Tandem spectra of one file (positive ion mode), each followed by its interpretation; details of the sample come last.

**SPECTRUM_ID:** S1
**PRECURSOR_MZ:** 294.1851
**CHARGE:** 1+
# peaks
• 276.174  1000 <C20H22N+ loss of H2O>
• 277.178  359
• 84.081  307 <C5H10N+>
• 90.977  88
• 231.116  86
• 294.184  80 <C20H24NO+ (precursor)>
• 276.147  52
• 216.096  49
• 158.966  37
• 277.148  36
• 232.137  35
• 249.129  19
• 85.085  19
• 215.087  16
• 278.182  14
• 111.082  13
• 88.077  12
• 230.994  11
ID: Tentative composition C20H24NO+. The call may need more than this one scan. RT 3.5 min.

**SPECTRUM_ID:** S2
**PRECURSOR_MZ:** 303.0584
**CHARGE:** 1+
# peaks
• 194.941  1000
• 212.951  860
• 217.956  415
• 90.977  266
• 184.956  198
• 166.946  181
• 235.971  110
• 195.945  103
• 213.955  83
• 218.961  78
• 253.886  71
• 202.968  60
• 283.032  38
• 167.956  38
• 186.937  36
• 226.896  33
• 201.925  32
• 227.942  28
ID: Likely inorganic or metal-containing ion. RT 3.5 min.

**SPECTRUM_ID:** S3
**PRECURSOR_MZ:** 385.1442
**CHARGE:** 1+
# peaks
• 198.103  1000
• 385.144  854 <C18H21N6O2S+ (precursor)>
• 200.118  818 <C12H14N3+>
• 214.097  518 <C12H12N3O+>
• 204.044  427
• 199.110  160
• 201.125  143
• 124.089  132
• 262.069  124
• 319.173  39
• 140.069  35
• 215.103  35
• 364.279  33
• 148.175  33
• 122.072  32
• 123.118  28
• 90.978  28
• 173.832  26
ID: C18H21N6O2S+; most likely C18H20N6O2S as [M+H]+. No structure assigned. Likely class: Benzene and substituted derivatives. RT 3.6 min.
Structure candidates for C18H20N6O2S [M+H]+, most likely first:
Cc1cc(C)nc(Nc2ccc(S(=O)(=O)Nc3nc(C)cc(C)n3)cc2)n1 (in silico) 0.23
other 0.77

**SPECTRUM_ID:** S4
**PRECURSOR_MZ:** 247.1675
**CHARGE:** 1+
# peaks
• 124.087  1000 <C6H10N3+>
• 203.059  154
• 185.049  119
• 125.091  70
• 247.171  48
• 148.088  35
• 221.072  16
• 206.142  13
• 107.061  12
• 175.004  11
• 192.105  11
• 185.134  10
ID: Tentative composition C12H19N6+. A better scan would help confirm this. RT 3.6 min.

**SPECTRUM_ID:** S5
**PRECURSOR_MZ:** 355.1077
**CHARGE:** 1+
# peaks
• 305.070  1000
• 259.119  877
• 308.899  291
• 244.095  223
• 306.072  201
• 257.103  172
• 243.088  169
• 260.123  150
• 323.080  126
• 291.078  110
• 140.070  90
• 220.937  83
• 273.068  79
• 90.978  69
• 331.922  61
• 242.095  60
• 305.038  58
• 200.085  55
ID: C14H19N4O5S+; most likely C14H18N4O5S as [M+H]+. No structure assigned. RT 3.6 min.

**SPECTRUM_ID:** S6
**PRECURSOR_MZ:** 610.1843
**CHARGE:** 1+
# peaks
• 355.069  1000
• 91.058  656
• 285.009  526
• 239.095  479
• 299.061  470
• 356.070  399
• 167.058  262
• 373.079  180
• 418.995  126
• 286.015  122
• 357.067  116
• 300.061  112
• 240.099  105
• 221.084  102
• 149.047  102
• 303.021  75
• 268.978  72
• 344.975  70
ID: Likely siloxane background ion. RT 3.6 min.

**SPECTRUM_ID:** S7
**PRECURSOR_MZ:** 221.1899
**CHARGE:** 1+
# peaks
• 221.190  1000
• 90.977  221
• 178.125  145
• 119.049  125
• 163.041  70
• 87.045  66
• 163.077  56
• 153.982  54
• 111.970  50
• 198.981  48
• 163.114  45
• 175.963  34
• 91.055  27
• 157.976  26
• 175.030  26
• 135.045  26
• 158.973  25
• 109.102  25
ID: Tentative composition C15H25O+. RT 3.6 min.

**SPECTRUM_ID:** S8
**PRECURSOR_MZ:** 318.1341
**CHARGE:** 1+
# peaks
• 290.102  1000 <C15H16NO5+ loss of C2H4>
• 272.091  425
• 291.106  228
• 228.102  95 <C14H14NO2+ loss of C3H6O3>
• 273.099  91
• 200.110  45
• 318.137  29 <C17H20NO5+ (precursor)>
• 290.057  27
• 295.086  25
• 272.063  21
• 301.183  13
• 297.084  12
• 244.100  11
ID: C17H20NO5+; most likely C17H19NO5 as [M+H]+. No structure assigned. RT 3.7 min.

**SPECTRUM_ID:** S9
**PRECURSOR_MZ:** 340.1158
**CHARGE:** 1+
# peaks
• 340.115  1000 <C17H19NNaO5+ (precursor)>
• 296.126  646 <C16H19NNaO3+ loss of CO2>
• 267.122  307
• 149.061  171
• 107.050  102 <C7H7O+>
• 297.132  74
• 291.116  62
• 323.188  57
• 95.087  54 <C7H11+>
• 314.141  53
• 119.087  47 <C9H11+>
• 107.086  47 <C8H11+>
• 163.113  43 <C11H15O+>
• 86.994  42
ID: C17H19NNaO5+; most likely C17H19NO5 as [M+Na]+. No structure assigned. Another ion of the same compound would help confirm this. RT 3.7 min.

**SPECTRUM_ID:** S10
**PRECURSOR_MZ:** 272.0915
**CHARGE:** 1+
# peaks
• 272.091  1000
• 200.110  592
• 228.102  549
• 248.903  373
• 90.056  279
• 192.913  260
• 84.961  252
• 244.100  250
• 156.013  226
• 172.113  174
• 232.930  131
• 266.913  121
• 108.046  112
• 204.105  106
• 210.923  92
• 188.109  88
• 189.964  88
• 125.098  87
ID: Tentative composition C15H14NO4+. RT 3.7 min.

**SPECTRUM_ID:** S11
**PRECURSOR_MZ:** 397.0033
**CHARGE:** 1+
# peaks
• 204.032  1000
• 220.027  879 <C10H7ClN3O+>
• 267.994  682
• 397.003  262 <C14H11Cl2N6O2S+ (precursor)>
• 206.032  241
• 222.025  184
• 269.996  180
• 205.036  139
• 180.035  131 <C6H6N5S+>
• 206.051  114 <C8H8N5S+>
• 169.066  108
• 221.035  87
• 269.000  47
• 140.069  39
• 130.017  38
• 394.062  22
• 293.170  21
• 169.053  21
ID: C14H11Cl2N6O2S+; most likely C14H10Cl2N6O2S as [M+H]+. No structure assigned. RT 3.7 min.

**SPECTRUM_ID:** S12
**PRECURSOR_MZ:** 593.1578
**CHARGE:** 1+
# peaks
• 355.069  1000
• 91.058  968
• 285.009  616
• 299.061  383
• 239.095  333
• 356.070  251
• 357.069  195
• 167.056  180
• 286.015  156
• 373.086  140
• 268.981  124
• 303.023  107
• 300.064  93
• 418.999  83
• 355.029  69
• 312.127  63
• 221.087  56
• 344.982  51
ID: Likely siloxane background ion. RT 3.7 min.

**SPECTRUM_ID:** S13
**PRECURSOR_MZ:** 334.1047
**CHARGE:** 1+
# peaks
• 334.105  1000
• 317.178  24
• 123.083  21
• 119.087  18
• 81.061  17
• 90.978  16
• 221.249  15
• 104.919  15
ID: Tentative composition C18H17NNaO4+. Another ion of the same compound would help confirm this. RT 3.7 min.

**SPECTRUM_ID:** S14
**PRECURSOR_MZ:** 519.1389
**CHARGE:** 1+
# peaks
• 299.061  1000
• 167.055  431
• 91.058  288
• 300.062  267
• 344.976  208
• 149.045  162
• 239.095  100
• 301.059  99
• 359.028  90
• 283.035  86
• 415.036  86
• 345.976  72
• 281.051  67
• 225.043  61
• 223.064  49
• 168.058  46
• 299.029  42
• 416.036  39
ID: Likely siloxane background ion. RT 3.7 min.

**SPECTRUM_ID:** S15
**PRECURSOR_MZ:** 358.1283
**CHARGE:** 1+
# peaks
• 330.097  1000 <C17H16NO6+ loss of C2H4>
• 312.086  562 <C17H14NO5+ loss of C2H6O>
• 266.081  240 <C16H12NO3+ loss of C3H8O3>
• 331.100  238
• 284.091  194
• 313.090  117
• 267.084  63
• 330.059  47
• 285.100  39
• 332.108  34
• 240.105  31
• 312.053  22
• 336.898  15
• 212.073  12
ID: C19H20NO6+; most likely C19H19NO6 as [M+H]+. No structure assigned. RT 3.7 min.
Structure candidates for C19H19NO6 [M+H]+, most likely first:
CCOC(=O)c1cn2c(cc1=O)-c1cc3c(cc1CC2)OCC(O)CO3 0.10
other 0.90

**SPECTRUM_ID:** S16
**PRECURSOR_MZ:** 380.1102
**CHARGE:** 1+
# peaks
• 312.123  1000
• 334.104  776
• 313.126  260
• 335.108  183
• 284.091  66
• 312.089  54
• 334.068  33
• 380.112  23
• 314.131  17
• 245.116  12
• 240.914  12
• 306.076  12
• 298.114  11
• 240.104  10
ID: Tentative composition C19H19NNaO6+. Another ion of the same compound would help confirm this. RT 3.7 min.

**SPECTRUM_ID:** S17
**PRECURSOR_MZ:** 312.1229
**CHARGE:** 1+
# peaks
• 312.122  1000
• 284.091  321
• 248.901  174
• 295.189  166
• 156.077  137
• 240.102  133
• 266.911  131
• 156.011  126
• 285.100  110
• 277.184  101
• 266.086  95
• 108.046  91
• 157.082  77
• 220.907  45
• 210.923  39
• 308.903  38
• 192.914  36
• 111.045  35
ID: C18H18NO4+; most likely C18H17NO4 as [M+H]+. No structure assigned. RT 3.7 min.

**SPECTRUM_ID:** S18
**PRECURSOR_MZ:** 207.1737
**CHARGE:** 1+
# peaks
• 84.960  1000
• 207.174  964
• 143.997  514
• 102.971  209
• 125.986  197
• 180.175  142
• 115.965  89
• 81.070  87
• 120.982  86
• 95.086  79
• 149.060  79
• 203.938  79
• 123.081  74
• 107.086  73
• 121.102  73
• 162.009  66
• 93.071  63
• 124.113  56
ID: Tentative composition C14H23O+. The call may need more than this one scan. Much of the strong signal is not assigned to this ion. RT 3.7 min.

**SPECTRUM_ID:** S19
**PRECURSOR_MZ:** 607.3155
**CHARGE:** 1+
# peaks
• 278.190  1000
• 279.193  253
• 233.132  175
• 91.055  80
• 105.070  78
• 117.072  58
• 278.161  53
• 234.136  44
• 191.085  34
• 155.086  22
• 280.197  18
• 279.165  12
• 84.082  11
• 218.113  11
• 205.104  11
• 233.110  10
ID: By mass alone: 105.070 C8H9+, 91.055 C7H7+. Formula: undetermined. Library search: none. RT 3.8 min.

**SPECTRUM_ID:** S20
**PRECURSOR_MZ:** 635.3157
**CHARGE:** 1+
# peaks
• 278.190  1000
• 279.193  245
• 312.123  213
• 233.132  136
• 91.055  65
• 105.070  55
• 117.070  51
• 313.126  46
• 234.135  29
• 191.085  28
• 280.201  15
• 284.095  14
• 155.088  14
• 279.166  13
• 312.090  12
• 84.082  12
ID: By mass alone: 117.070 C9H9+, 105.070 C8H9+, 91.055 C7H7+. Formula: undetermined. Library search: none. RT 3.8 min.

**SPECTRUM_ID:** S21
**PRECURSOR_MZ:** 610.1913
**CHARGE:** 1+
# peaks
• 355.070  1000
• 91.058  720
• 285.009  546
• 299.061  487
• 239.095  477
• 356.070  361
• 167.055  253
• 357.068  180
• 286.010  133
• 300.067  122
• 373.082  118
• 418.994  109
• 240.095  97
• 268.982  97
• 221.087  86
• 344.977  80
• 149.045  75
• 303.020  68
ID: Likely siloxane background ion. RT 3.8 min.

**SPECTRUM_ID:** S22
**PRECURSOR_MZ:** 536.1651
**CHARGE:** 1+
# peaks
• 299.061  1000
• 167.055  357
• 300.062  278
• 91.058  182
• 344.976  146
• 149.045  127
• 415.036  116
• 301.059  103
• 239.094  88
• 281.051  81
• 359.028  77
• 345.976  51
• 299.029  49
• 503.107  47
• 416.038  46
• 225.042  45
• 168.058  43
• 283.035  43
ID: Likely siloxane background ion. RT 3.9 min.

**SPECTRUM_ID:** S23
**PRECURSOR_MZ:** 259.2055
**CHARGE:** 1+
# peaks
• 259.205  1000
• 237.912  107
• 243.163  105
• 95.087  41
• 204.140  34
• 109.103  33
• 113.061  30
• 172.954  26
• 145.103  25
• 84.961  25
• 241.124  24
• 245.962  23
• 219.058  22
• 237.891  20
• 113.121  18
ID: Ion formula C18H27O+; adduct and structure open. Another ion of the same compound would help confirm this. RT 3.9 min.

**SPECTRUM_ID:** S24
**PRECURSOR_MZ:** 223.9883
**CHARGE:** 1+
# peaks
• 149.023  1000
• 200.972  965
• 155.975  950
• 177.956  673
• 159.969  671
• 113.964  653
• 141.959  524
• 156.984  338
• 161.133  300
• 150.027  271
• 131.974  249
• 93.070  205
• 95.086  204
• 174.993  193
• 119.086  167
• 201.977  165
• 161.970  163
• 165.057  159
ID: Likely inorganic or metal-containing ion. RT 3.9 min.

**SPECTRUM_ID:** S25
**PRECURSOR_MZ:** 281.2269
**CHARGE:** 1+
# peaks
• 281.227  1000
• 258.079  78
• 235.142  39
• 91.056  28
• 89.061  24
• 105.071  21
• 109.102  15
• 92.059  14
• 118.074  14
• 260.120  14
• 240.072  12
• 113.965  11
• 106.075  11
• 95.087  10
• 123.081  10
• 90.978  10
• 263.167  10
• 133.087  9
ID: Formula: undetermined. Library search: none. RT 4.0 min.

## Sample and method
MS platform: Q Exactive
Preparation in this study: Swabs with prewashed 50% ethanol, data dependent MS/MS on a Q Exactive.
This injection: run type: pooled QC
Title: MS Group 4 Person 4.1 through 4.4
Accession: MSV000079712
